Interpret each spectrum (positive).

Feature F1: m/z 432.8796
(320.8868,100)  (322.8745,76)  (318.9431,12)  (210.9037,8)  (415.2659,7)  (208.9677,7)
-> Reads as inorganic or metal-containing ion. A better scan would help confirm this. Elutes at 2218 s.

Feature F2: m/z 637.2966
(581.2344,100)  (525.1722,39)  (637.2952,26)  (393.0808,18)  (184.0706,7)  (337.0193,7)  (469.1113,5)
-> Losses from the precursor: C4H8 to 581.2344. Candidate ion formulas, none certain: C34H46NaO10+ 0.13. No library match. Elutes at 2226 s.

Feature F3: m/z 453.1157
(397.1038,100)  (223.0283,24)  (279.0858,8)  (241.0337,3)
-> Ion formula probably C22H22NaO9+. A better scan would help confirm this. Much of the strong signal is not assigned to this ion. Elutes at 2279 s.

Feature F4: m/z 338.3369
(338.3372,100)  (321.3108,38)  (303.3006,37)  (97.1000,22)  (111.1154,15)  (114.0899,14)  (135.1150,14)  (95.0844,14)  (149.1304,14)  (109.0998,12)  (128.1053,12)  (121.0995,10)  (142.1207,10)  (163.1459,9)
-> Losses from the precursor: NH3 to 321.3108, H2O + NH3 to 303.3006. No formula scored well. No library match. Elutes at 2292 s.

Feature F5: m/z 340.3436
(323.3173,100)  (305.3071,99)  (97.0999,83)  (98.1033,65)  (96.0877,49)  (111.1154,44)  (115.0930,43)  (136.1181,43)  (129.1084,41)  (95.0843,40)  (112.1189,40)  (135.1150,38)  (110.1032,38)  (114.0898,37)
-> Losses from the precursor: NH3 to 323.3173, H2O + NH3 to 305.3071. No formula scored well. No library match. Elutes at 2308 s.

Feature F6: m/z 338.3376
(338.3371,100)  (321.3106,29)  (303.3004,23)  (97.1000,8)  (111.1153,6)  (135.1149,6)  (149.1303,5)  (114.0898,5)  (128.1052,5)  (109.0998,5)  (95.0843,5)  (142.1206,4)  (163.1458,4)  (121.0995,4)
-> Losses from the precursor: NH3 to 321.3106, H2O + NH3 to 303.3004. No formula scored well. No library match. Elutes at 2352 s.

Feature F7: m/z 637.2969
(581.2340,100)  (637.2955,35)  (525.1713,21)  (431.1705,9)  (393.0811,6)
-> Losses from the precursor: C4H8 to 581.2340. Candidate ion formulas, none certain: C34H46NaO10+ 0.28; C31H45N2O12+ 0.11. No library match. Elutes at 2360 s.

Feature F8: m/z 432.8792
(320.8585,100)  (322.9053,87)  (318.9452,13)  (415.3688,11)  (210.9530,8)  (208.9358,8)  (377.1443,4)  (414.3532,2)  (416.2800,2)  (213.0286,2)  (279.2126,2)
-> Reads as inorganic or metal-containing ion. A better scan would help confirm this. Elutes at 2373 s.

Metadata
Source: Homo sapiens
MS platform: LTQ Orbitrap Velos
Study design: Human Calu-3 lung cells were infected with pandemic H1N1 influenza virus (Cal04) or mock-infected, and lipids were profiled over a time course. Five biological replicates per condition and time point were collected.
Sample metadata: treatment: pandemic H1N1 influenza virus (Cal04); method: lipidomics LC-MS/MS, positive mode, C18 column, LTQ Orbitrap Velos; strain: Calu-3; time: 24 h; material: cultured lung cells, lipid extract; extract: MPLEx chloroform/methanol, organic phase (lipids)
Dataset: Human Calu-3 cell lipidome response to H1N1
